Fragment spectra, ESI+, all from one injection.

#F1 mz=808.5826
msms = [(57.0706, 3), (59.0499, 4), (69.0705, 2), (71.0737, 3), (71.0862, 3), (81.0705, 4), (83.0860, 3), (86.0970, 34, "C5H12N+"), (90.9771, 3), (95.0860, 4, "C7H11+"), (97.1017, 2), (109.1016, 2), (121.1013, 2), (146.9818, 100, "C2H5NaO4P+"), (184.0733, 9), (313.2740, 7, "C19H37O3+"), (493.2696, 3), (603.5349, 16), (604.5375, 3), (625.5164, 44), (626.5201, 10), (749.5094, 2)]
Which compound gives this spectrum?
Ion C44H84NNaO8P+, likely [M+Na]+ of C44H84NO8P; structure open. Likely class: Glycerophospholipids. Estimated probability 0.81. It comes off at 70.4 min.

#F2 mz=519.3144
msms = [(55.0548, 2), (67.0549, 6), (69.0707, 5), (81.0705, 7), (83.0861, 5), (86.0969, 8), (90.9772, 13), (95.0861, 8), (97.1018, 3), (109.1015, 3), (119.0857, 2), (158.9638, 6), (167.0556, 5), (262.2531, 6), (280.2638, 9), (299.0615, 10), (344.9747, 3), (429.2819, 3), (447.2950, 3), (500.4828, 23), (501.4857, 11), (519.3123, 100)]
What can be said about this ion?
Low-mass fragments fit 119.0857 C9H11+, 109.1015 C8H13+, 97.1018 C7H13+, 95.0861 C7H11+, 86.0969 C5H12N+, 83.0861 C6H11+, 81.0705 C6H9+, 67.0549 C5H7+, 55.0548 C4H7+. It comes off at 70.4 min.

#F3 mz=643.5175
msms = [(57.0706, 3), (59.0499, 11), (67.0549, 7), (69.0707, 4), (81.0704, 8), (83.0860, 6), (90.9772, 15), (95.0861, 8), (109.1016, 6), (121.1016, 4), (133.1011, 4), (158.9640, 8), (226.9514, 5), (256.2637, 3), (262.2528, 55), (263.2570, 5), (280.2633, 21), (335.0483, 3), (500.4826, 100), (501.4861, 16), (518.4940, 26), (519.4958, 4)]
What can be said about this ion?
Composition C36H72N2O5P+; not identified further. It comes off at 70.5 min.

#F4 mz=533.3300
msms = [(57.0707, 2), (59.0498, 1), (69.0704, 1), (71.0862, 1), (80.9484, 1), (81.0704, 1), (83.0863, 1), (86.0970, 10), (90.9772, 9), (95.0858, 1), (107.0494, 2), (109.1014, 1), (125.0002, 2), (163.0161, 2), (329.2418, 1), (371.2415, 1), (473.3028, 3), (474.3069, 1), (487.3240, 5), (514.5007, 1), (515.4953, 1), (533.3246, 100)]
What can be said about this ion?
Low-mass fragments fit 109.1014 C8H13+, 107.0494 C7H7O+, 95.0858 C7H11+, 86.0970 C5H12N+, 81.0704 C6H9+, 71.0862 C5H11+, 69.0704 C5H9+. It comes off at 70.5 min.

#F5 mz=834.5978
msms = [(59.0499, 3), (67.0548, 2), (69.0705, 2), (71.0736, 3), (81.0704, 5, "C6H9+"), (83.0861, 3), (86.0970, 38, "C5H12N+"), (95.0860, 5, "C7H11+"), (109.1015, 3), (121.1008, 2), (146.9817, 100, "C2H5NaO4P+"), (184.0734, 3), (339.2896, 6, "C21H39O3+"), (493.2691, 3), (629.5501, 15, "C39H74NaO4+"), (630.5563, 4), (651.5318, 57), (652.5345, 13), (775.5236, 3)]
What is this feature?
Ion C46H86NNaO8P+, likely [M+Na]+ of C46H86NO8P; structure open. Estimated probability 0.80. It comes off at 70.5 min.

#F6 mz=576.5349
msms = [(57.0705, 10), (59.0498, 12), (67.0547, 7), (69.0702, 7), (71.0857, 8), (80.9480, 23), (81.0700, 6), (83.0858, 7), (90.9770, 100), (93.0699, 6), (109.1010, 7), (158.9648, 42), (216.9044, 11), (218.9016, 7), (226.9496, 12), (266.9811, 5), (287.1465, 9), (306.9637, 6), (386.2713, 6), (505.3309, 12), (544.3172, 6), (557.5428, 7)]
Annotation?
Low-mass fragments fit 93.0699 C7H9+, 83.0858 C6H11+, 81.0700 C6H9+, 71.0857 C5H11+, 69.0702 C5H9+, 67.0547 C5H7+, 59.0498 C3H7O+, 57.0705 C4H9+. It comes off at 70.5 min.

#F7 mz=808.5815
msms = [(57.0707, 12, "C4H9+"), (59.0500, 6, "C3H7O+"), (66.9363, 3), (69.0705, 3), (71.0736, 3), (71.0862, 9, "C5H11+"), (81.0704, 5, "C6H9+"), (83.0860, 4), (85.1018, 5, "C6H13+"), (86.0970, 37, "C5H12N+"), (90.9771, 3), (95.0859, 5, "C7H11+"), (97.1015, 3), (109.1016, 3), (146.9818, 100, "C2H5NaO4P+"), (184.0734, 27), (313.2733, 9), (553.4605, 5), (603.5346, 19, "C37H72NaO4+"), (604.5397, 3), (625.5162, 50), (626.5188, 10)]
What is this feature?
Tentative composition C44H84NNaO8P+. Likely class: Glycerophospholipids. Estimated probability 0.77. It comes off at 70.5 min.

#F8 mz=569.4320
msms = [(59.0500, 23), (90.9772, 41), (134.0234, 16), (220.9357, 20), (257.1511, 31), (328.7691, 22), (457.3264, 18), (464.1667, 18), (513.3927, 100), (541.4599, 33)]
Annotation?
Tentative composition C35H62KO3+. This ion alone may not settle the call. It comes off at 70.5 min.

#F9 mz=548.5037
msms = [(57.0707, 7, "C4H9+"), (71.0862, 5, "C5H11+"), (85.1017, 4), (107.0495, 100, "C7H7O+"), (108.0528, 4), (121.0648, 2), (149.0597, 67, "C9H9O2+"), (150.0626, 3), (163.1118, 9, "C11H15O+"), (167.0701, 13, "C9H11O3+"), (205.1226, 4), (219.1740, 3)]
Which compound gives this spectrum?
Likely Irganox 1076, CCCCCCCCCCCCCCCCCCOC(=O)CCc1cc(C(C)(C)C)c(O)c(C(C)(C)C)c1 or a close isomer (C35H62O3, [M+NH4]+). Likely class: Fatty Acyls. Estimated probability 0.83. It comes off at 70.6 min.
Chance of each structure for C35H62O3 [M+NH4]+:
  Irganox 1076, CCCCCCCCCCCCCCCCCCOC(=O)CCc1cc(C(C)(C)C)c(O)c(C(C)(C)C)c1 83%
  none of these 17%

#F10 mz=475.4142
msms = [(57.0707, 9, "C4H9+"), (71.0861, 6, "C5H11+"), (85.1017, 3), (107.0495, 100, "C7H7O+"), (108.0529, 4), (121.0651, 3), (149.0597, 40, "C9H9O2+"), (163.1118, 11, "C11H15O+"), (167.0703, 2), (205.1220, 2)]
Identity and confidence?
Likely octadecyl 3-(3-tert-butyl-4-hydroxyphenyl)propanoate, CCCCCCCCCCCCCCCCCCOC(=O)CCc1ccc(O)c(C(C)(C)C)c1 or a close isomer (C31H54O3, [M+H]+). Likely class: Fatty Acyls. Estimated probability 0.71. It comes off at 70.6 min.
Chance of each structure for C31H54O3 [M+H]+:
  octadecyl 3-(3-tert-butyl-4-hydroxyphenyl)propanoate, CCCCCCCCCCCCCCCCCCOC(=O)CCc1ccc(O)c(C(C)(C)C)c1 71%
  tetradecyl 3-(3,5-ditert-butyl-4-hydroxyphenyl)propanoate, CCCCCCCCCCCCCCOC(=O)CCc1cc(C(C)(C)C)c(O)c(C(C)(C)C)c1 4%
  none of these 25%

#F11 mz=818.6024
msms = [(57.0343, 11, "C3H5O+"), (57.0707, 22, "C4H9+"), (59.0500, 5, "C3H7O+"), (67.0550, 4, "C5H7+"), (69.0706, 26, "C5H9+"), (71.0737, 5), (71.0862, 16, "C5H11+"), (81.0704, 8, "C6H9+"), (83.0861, 31, "C6H11+"), (85.1017, 11, "C6H13+"), (86.0970, 59, "C5H12N+"), (95.0860, 10, "C7H11+"), (97.1016, 31, "C7H13+"), (109.1014, 5, "C8H13+"), (111.1172, 16, "C8H15+"), (125.1326, 5, "C9H17+"), (146.9818, 100, "C2H5NaO4P+"), (613.5557, 16), (635.5369, 54), (636.5386, 9), (759.5295, 24), (760.5297, 6, "C42H76NNaO7P+ loss of C4H10")]
What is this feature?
Probably PC O-38:4, C46H86NO7P, as [M+Na]+. Estimated probability 0.79. It comes off at 70.6 min.

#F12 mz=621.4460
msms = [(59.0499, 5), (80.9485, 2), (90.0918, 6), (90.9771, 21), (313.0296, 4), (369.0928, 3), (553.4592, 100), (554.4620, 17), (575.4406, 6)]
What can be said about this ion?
Low-mass fragments fit 90.0918 C4H12NO+. Candidate ion formulas, none certain: C35H61N2O7+ (40% of fragment height). It comes off at 70.6 min.

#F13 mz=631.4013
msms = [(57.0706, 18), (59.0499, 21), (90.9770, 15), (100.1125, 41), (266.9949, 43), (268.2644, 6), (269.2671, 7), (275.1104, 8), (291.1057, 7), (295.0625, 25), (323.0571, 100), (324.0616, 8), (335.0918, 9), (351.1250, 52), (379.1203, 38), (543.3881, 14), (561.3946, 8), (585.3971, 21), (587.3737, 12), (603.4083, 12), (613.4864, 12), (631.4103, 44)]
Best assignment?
Mass differences fit CO to 603.4083, CH2O2 to 585.3971. Low-mass fragments fit 100.1125 C6H14N+. It comes off at 70.6 min.

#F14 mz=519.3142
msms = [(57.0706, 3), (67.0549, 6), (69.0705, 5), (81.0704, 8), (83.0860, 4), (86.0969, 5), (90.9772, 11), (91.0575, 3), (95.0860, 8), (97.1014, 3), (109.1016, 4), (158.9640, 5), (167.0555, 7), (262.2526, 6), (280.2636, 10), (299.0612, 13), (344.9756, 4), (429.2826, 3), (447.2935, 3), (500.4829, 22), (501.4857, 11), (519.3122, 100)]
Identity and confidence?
Low-mass fragments fit 109.1016 C8H13+, 97.1014 C7H13+, 95.0860 C7H11+, 86.0969 C5H12N+, 83.0860 C6H11+, 81.0704 C6H9+, 69.0705 C5H9+, 67.0549 C5H7+. It comes off at 70.6 min.

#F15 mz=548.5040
msms = [(57.0707, 9, "C4H9+"), (71.0862, 5, "C5H11+"), (85.1016, 4, "C6H13+"), (107.0495, 100, "C7H7O+"), (108.0530, 4), (121.0650, 2), (149.0598, 72, "C9H9O2+"), (150.0630, 3), (163.1119, 9, "C11H15O+"), (167.0704, 15, "C9H11O3+"), (205.1216, 3), (219.1745, 3)]
Identity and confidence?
Likely Irganox 1076, CCCCCCCCCCCCCCCCCCOC(=O)CCc1cc(C(C)(C)C)c(O)c(C(C)(C)C)c1 or a close isomer (C35H62O3, [M+NH4]+). Likely class: Fatty Acyls. Estimated probability 0.83. It comes off at 70.7 min.
Chance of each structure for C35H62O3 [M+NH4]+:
  Irganox 1076, CCCCCCCCCCCCCCCCCCOC(=O)CCc1cc(C(C)(C)C)c(O)c(C(C)(C)C)c1 83%
  none of these 17%

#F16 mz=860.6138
msms = [(67.0549, 3), (69.0705, 3), (71.0737, 2), (81.0704, 4, "C6H9+"), (83.0862, 4), (86.0970, 37, "C5H12N+"), (90.9772, 3), (95.0859, 5, "C7H11+"), (97.1017, 3), (135.1170, 3), (146.9817, 100, "C2H5NaO4P+"), (184.0736, 6), (226.9517, 3), (491.2546, 2), (587.5410, 2), (609.5240, 4), (655.5658, 16, "C41H76NaO4+"), (656.5648, 3), (676.5361, 2), (677.5476, 45), (678.5509, 9), (733.5117, 6)]
Which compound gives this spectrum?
Tentative composition C48H88NNaO8P+. Estimated probability 0.61. It comes off at 70.7 min.

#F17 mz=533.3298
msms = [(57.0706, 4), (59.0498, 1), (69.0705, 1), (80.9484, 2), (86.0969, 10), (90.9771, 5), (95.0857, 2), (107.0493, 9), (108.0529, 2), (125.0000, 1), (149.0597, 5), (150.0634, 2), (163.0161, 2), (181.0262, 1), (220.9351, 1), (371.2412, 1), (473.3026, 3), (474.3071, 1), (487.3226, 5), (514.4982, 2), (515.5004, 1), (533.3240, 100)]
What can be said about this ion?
Low-mass fragments fit 107.0493 C7H7O+, 95.0857 C7H11+, 86.0969 C5H12N+, 69.0705 C5H9+. It comes off at 70.7 min.

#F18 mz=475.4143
msms = [(57.0707, 10, "C4H9+"), (71.0862, 6, "C5H11+"), (85.1018, 5, "C6H13+"), (86.0971, 2), (90.9771, 2), (107.0495, 100, "C7H7O+"), (108.0529, 3), (121.0650, 3), (149.0597, 43, "C9H9O2+"), (163.1117, 12, "C11H15O+"), (167.0702, 3), (205.1221, 2), (429.2820, 3)]
Best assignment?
[M+H]+ of C31H54O3; a weak lead is octadecyl 3-(3-tert-butyl-4-hydroxyphenyl)propanoate, CCCCCCCCCCCCCCCCCCOC(=O)CCc1ccc(O)c(C(C)(C)C)c1 or something close to it. Likely class: Fatty Acyls. Estimated probability 0.51. It comes off at 70.7 min.
Chance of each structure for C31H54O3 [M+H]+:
  octadecyl 3-(3-tert-butyl-4-hydroxyphenyl)propanoate, CCCCCCCCCCCCCCCCCCOC(=O)CCc1ccc(O)c(C(C)(C)C)c1 17%
  tetradecyl 3-(3,5-ditert-butyl-4-hydroxyphenyl)propanoate, CCCCCCCCCCCCCCOC(=O)CCc1cc(C(C)(C)C)c(O)c(C(C)(C)C)c1 5%
  none of these 78%

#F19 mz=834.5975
msms = [(59.0499, 3), (67.0550, 2), (71.0736, 3), (81.0704, 5, "C6H9+"), (83.0860, 3), (86.0969, 36, "C5H12N+"), (91.0583, 3), (95.0860, 5, "C7H11+"), (97.1015, 3), (109.1016, 3), (146.9817, 100, "C2H5NaO4P+"), (167.0553, 2), (184.0736, 3), (239.0955, 3), (299.0617, 4), (339.2895, 5, "C21H39O3+"), (355.0698, 3), (357.0667, 2), (629.5500, 15, "C39H74NaO4+"), (630.5521, 3), (651.5316, 50), (652.5354, 11)]
Which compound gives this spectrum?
Ion C46H86NNaO8P+, likely [M+Na]+ of C46H86NO8P; structure open. Likely class: Glycerophospholipids. Estimated probability 0.80. It comes off at 70.7 min.

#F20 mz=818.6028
msms = [(57.0343, 10, "C3H5O+"), (57.0707, 24, "C4H9+"), (59.0500, 7, "C3H7O+"), (67.0549, 5, "C5H7+"), (69.0706, 22, "C5H9+"), (71.0736, 6), (71.0862, 19, "C5H11+"), (81.0705, 9, "C6H9+"), (83.0861, 29, "C6H11+"), (85.1017, 13, "C6H13+"), (86.0970, 62, "C5H12N+"), (95.0861, 9, "C7H11+"), (97.1017, 30, "C7H13+"), (109.1016, 5, "C8H13+"), (111.1171, 16, "C8H15+"), (125.1329, 5, "C9H17+"), (146.9818, 100, "C2H5NaO4P+"), (613.5555, 13), (635.5374, 49), (636.5435, 12), (759.5296, 21), (760.5325, 5)]
What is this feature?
Probably PC O-38:4, C46H86NO7P, as [M+Na]+. Estimated probability 0.79. It comes off at 70.7 min.

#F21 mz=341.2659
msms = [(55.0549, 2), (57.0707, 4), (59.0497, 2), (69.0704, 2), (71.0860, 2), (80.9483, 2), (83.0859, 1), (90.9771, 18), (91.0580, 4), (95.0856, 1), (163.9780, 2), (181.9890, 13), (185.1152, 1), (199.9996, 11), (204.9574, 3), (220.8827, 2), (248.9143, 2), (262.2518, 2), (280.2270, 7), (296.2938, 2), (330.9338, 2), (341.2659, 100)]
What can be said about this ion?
Low-mass fragments fit 71.0860 C5H11+, 69.0704 C5H9+, 59.0497 C3H7O+. It comes off at 70.7 min.

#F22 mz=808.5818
msms = [(57.0706, 4, "C4H9+"), (59.0499, 6, "C3H7O+"), (67.0548, 2), (69.0705, 3), (71.0734, 3), (71.0860, 3), (81.0704, 4), (83.0859, 3), (85.1017, 3), (86.0969, 38, "C5H12N+"), (90.9772, 4), (95.0860, 5, "C7H11+"), (97.1016, 3), (109.1014, 3), (146.9817, 100, "C2H5NaO4P+"), (184.0736, 13), (313.2739, 6, "C19H37O3+"), (493.2665, 3), (603.5350, 17), (604.5393, 4), (625.5159, 49), (626.5200, 9)]
What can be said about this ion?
Ion C44H84NNaO8P+, likely [M+Na]+ of C44H84NO8P; structure open. Likely class: Glycerophospholipids. Estimated probability 0.81. It comes off at 70.7 min.

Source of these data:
Species: Bathymodiolus brooksi
MS platform: Q Exactive
Preparation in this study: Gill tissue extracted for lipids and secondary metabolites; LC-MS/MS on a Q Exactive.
Sample metadata: material: gill tissue
Dataset: Bathymodiolus comp
